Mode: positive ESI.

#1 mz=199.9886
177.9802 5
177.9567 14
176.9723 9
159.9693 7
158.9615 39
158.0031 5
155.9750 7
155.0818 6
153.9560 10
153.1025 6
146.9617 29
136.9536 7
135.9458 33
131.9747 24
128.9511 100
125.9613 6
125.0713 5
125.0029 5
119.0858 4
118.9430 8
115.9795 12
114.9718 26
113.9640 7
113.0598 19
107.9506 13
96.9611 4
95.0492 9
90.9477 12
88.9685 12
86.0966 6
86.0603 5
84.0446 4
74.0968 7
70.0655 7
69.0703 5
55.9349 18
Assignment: Likely inorganic or metal-containing ion. (p = 0.80). RT = 599 s

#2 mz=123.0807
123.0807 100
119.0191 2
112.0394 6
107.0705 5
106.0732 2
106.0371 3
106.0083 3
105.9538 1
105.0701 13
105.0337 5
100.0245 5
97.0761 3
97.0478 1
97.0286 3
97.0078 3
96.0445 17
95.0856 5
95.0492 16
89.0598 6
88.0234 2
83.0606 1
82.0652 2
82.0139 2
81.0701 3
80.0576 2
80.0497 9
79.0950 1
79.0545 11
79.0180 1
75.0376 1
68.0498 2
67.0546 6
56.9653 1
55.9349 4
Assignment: Likely formula C8H10O ([M+H]+, ion C8H11O+). RT = 599 s

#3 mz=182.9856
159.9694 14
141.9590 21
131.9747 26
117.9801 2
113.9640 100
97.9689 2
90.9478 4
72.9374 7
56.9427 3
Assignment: Likely inorganic or metal-containing ion. (p = 0.80). RT = 599 s

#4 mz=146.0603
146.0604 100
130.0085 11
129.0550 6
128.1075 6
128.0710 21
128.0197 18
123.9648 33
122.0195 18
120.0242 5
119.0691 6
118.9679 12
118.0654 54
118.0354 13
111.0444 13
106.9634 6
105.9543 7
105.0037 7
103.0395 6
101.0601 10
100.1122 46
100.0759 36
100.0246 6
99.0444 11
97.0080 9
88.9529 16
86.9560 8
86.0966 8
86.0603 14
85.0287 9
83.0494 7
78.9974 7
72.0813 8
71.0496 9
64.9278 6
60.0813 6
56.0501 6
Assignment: Best ion formula, uncertain: C9H8NO+. A better scan would help confirm this. Some main peaks are unassigned, so the spectrum may be mixed. RT = 597 s

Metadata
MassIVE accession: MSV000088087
